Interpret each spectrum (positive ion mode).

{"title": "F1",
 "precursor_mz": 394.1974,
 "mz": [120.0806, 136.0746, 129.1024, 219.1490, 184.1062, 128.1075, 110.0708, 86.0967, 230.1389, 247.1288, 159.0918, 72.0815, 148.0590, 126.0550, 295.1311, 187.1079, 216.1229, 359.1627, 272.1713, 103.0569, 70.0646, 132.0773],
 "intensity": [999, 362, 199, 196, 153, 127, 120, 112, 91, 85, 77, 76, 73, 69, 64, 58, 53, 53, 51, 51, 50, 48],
 "ion": ["", "C8H10NO+", "", "C13H19N2O+ loss of C6H9NO5", "", "C7H14NO+", "C5H8N3+", "C5H12N+", "C11H20NO4+ loss of C8H8N2O2", "C10H19N2O5+ loss of C9H9NO", "C10H11N2+", "C4H10N+", "", "C6H8NO2+", "", "C8H15N2O3+", "C10H18NO4+ loss of C9H10N2O2", "", "", "", "C4H8N+", "C4H10N3O2+"]}
Result: Best ion formula, uncertain: C19H28N3O6+. This scan alone may not settle the call. tR 1.4 min.
Structure candidates for C19H27N3O6 [M+H]+, most likely first: Val-Phe-Glu, CC(C)C(N)C(=O)NC(Cc1ccccc1)C(=O)NC(CCC(=O)O)C(=O)O 0.37 | other 0.63

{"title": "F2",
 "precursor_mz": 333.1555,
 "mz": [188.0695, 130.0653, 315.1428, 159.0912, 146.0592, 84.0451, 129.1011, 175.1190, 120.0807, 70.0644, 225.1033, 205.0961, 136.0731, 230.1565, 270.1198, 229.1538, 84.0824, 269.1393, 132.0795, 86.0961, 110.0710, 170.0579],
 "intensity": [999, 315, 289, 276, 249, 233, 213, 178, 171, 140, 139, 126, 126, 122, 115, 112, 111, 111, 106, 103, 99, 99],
 "ion": ["C11H10NO2+ loss of C5H11N3O2", "C9H8N+", "C16H19N4O3+ loss of H2O", "C10H11N2+ loss of C6H10N2O4", "C9H8NO+ loss of C7H13N3O3", "C4H6NO+", "", "C6H15N4O2+ loss of C10H6O2", "", "C4H8N+", "", "C11H13N2O2+ loss of C5H8N2O2", "", "", "", "", "", "C15H17N4O+ loss of CH2O2 + H2O", "C9H10N+", "C5H12N+", "C5H8N3+", ""]}
Result: [M+H]+ of C16H20N4O4; a weak lead is Glutaminyl-tryptophan, NC(=O)CCC(N)C(=O)NC(Cc1c[nH]c2ccccc12)C(=O)O or something close to it. Class: Carboxylic acids and derivatives. tR 1.5 min.
Structure candidates for C16H20N4O4 [M+H]+, most likely first: Glutaminyl-tryptophan, NC(=O)CCC(N)C(=O)NC(Cc1c[nH]c2ccccc12)C(=O)O 0.59 | NC(=O)C(N)CCC(=O)NC(Cc1c[nH]c2ccccc12)C(=O)O 0.04 | other 0.37

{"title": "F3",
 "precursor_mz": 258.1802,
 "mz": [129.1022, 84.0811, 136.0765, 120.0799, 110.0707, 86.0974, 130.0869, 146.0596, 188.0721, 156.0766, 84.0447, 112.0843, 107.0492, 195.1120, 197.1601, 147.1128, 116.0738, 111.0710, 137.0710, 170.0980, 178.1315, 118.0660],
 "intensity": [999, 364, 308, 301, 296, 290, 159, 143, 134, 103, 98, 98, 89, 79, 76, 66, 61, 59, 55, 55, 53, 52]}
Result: Low-mass fragments fit 110.0707 C5H8N3+, 84.0811 C5H10N+, 84.0447 C4H6NO+. tR 1.5 min.

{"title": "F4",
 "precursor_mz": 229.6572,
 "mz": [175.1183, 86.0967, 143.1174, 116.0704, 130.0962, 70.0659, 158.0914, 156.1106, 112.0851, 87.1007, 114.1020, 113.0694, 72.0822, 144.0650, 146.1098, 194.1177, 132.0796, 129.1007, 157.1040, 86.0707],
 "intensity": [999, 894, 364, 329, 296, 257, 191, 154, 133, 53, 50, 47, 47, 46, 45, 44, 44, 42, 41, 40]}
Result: Unassigned. tR 1.6 min.

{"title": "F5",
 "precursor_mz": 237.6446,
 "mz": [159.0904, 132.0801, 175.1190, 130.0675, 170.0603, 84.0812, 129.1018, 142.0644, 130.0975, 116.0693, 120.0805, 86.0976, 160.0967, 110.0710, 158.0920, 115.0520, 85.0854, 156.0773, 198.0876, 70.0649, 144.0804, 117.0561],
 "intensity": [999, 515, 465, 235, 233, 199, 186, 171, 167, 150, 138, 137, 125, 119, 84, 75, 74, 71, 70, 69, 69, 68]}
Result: No confident match or formula. tR 1.7 min.

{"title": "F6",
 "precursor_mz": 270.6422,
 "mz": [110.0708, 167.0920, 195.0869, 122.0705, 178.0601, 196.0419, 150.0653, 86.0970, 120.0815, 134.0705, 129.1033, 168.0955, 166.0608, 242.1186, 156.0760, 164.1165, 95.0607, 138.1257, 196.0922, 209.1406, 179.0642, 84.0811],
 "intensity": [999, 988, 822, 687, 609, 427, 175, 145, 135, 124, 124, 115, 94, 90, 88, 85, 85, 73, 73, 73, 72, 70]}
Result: Not annotated. tR 1.8 min.

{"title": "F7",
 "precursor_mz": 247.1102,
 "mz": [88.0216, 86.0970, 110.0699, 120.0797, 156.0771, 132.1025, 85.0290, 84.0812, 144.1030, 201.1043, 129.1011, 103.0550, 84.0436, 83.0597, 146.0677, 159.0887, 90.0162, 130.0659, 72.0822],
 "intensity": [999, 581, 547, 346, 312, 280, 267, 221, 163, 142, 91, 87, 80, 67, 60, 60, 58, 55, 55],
 "ion": ["C3H6NS+ loss of C7H13NO3", "C5H12N+ loss of C5H7NO3S", "", "", "", "C6H14NO2+ loss of C4H5NOS", "C4H5O2+ loss of C6H14N2OS", "C5H10N+ loss of C5H9NO3S", "", "C9H17N2OS+ loss of CH2O2", "", "", "C4H6NO+ loss of C6H13NO2S", "C4H7N2+ loss of C6H12O3S", "", "", "", "", ""]}
Result: C10H19N2O3S+; most likely C10H18N2O3S as [M+H]+. No structure assigned. Class: Carboxylic acids and derivatives. This scan alone may not settle the call. tR 1.8 min.
Structure candidates for C10H18N2O3S [M+H]+, most likely first: 3-methyl-2-(1,3-thiazolidine-4-carbonylamino)pentanoic acid, CCC(C)C(NC(=O)C1CSCN1)C(=O)O 0.11 | 4-methyl-2-(1,3-thiazolidine-4-carbonylamino)pentanoic acid, CC(C)CC(NC(=O)C1CSCN1)C(=O)O 0.04 | other 0.85

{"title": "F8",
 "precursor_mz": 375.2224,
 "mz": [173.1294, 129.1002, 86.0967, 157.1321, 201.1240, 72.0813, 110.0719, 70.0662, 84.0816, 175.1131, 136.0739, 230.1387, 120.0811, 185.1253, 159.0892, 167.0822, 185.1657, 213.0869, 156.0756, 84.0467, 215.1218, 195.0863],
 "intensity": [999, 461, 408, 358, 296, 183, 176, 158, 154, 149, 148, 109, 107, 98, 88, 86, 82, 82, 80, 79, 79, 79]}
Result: Low-mass fragments fit 156.0756 C6H10N3O2+, 86.0967 C5H12N+, 72.0813 C4H10N+. tR 1.8 min.

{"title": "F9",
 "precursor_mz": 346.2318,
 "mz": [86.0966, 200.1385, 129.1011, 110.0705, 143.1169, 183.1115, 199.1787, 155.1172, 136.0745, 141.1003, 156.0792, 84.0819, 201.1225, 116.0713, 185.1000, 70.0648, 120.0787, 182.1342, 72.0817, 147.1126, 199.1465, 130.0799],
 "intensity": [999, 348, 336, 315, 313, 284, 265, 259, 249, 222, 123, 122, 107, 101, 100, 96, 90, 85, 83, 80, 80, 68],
 "ion": ["C5H12N+", "C9H18N3O2+ loss of C7H14O3", "", "C5H8N3+", "C7H15N2O+", "C9H15N2O2+ loss of C7H17NO3", "", "C8H15N2O+ loss of C8H17NO4", "C8H10NO+", "", "", "", "C9H17N2O3+ loss of C7H15NO2", "", "", "C4H8N+", "", "", "", "C6H15N2O2+ loss of C10H17NO3", "", ""]}
Result: C16H32N3O5+; most likely C16H31N3O5 as [M+H]+. No structure assigned. Class: Polypeptides. This scan alone may not settle the call. tR 1.9 min.

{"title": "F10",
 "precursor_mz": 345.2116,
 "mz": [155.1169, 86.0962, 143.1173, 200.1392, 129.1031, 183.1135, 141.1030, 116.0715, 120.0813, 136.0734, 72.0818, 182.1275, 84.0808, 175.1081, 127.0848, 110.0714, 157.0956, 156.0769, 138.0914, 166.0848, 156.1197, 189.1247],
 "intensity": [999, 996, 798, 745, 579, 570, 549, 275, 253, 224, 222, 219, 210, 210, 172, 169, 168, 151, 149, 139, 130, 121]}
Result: Low-mass fragments fit 138.0914 C8H12NO+, 86.0962 C5H12N+, 84.0808 C5H10N+. tR 1.9 min.

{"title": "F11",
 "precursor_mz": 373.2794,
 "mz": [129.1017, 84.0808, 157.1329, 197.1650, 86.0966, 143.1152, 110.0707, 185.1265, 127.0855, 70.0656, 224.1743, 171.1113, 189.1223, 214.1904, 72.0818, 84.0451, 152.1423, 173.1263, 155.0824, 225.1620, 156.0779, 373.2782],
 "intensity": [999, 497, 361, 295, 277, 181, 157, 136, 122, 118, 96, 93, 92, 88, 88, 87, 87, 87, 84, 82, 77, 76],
 "ion": ["", "C5H10N+", "C8H17N2O+", "C11H21N2O+ loss of C7H16N2O3", "C5H12N+", "", "C5H8N3+", "", "C6H11N2O+", "C4H8N+", "C12H22N3O+ loss of C6H15NO3", "", "C8H17N2O3+ loss of C10H20N2O", "C11H24N3O+ loss of C7H13NO3", "", "C4H6NO+", "C10H18N+", "", "", "", "", "C18H37N4O4+ precursor"]}
Result: [M+H]+ of C18H36N4O4; a weak lead is Leu-Lys-Leu, CC(C)CC(N)C(=O)NC(CCCCN)C(=O)NC(CC(C)C)C(=O)O or something close to it. tR 1.9 min.

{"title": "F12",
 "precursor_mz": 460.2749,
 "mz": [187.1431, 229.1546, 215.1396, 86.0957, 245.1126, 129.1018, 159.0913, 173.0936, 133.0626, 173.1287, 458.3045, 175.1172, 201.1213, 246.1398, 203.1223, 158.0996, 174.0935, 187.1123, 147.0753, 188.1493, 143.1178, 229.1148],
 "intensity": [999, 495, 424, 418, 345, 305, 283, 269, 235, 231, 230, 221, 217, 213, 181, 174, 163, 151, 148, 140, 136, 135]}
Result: Low-mass fragments fit 159.0913 C10H11N2+, 147.0753 C5H11N2O3+, 143.1178 C7H15N2O+, 86.0957 C5H12N+. tR 2.0 min.

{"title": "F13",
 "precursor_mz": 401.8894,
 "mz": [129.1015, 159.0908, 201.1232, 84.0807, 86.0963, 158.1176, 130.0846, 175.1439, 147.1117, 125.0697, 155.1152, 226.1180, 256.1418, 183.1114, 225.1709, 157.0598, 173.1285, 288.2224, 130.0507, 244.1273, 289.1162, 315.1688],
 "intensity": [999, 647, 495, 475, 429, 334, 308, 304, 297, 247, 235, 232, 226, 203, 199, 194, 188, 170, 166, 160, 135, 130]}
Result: Low-mass fragments fit 159.0908 C10H11N2+, 158.1176 C8H16NO2+, 157.0598 C6H9N2O3+, 147.1117 C6H15N2O2+, 86.0963 C5H12N+, 84.0807 C5H10N+. tR 2.1 min.

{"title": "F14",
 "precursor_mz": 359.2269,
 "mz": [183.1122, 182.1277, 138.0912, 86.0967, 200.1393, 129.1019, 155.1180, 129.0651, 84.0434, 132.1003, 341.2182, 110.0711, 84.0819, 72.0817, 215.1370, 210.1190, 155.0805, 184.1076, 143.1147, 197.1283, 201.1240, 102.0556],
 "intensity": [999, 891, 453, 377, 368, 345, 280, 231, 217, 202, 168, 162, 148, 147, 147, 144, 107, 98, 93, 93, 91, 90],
 "ion": ["C9H15N2O2+ loss of C7H16N2O3", "C9H16N3O+ loss of C7H15NO4", "C8H12NO+", "C5H12N+", "C9H18N3O2+ loss of C7H13NO3", "", "C8H15N2O+", "C5H9N2O2+", "C4H6NO+", "", "C16H29N4O4+ loss of H2O", "C5H8N3+", "", "", "", "", "C7H11N2O2+", "C8H14N3O2+ loss of C8H17NO3", "", "C10H17N2O2+ loss of C6H14N2O3", "", "C4H8NO2+"]}
Result: [M+H]+ of C16H30N4O5; a weak lead is Gln-Val-Leu, CC(C)CC(NC(=O)C(NC(=O)C(N)CCC(N)=O)C(C)C)C(=O)O or something close to it. tR 2.1 min.
Structure candidates for C16H30N4O5 [M+H]+, most likely first: Gln-Val-Leu, CC(C)CC(NC(=O)C(NC(=O)C(N)CCC(N)=O)C(C)C)C(=O)O 0.37 | Gln-Val-Ile, CCC(C)C(NC(=O)C(NC(=O)C(N)CCC(N)=O)C(C)C)C(=O)O 0.11 | other 0.52

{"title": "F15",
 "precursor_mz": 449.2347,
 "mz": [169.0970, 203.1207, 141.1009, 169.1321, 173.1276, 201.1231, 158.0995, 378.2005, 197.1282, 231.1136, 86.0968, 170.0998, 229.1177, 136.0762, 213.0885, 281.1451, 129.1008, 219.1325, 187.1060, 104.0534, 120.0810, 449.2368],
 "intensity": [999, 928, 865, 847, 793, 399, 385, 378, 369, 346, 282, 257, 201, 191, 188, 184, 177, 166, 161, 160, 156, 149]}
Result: Low-mass fragments fit 86.0968 C5H12N+. tR 2.2 min.

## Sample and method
Source given for the study: food metagenome
Mass spectrometer: maXis
Method: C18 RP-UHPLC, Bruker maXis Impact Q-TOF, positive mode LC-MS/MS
Extract: ethanol
Material: food and beverage
Title: Global Foodomics dataset 3500
Tags: food
MassIVE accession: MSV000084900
